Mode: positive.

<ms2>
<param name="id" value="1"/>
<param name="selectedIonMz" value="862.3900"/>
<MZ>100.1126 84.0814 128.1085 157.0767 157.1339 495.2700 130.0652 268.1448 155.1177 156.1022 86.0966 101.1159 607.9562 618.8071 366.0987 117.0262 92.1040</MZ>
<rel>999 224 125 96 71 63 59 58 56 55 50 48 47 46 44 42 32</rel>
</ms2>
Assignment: By mass alone: 157.1339 C8H17N2O+, 157.0767 C10H9N2+, 130.0652 C9H8N+, 100.1126 C6H14N+, 86.0966 C5H12N+, 84.0814 C5H10N+. tR 14.4 min.

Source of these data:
Organism: Theonella swinhoei
Acquired on: Q Exactive
Preparation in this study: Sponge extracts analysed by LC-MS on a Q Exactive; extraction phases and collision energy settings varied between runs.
Title: Theonella swinhoei (white chemotype)
Accession: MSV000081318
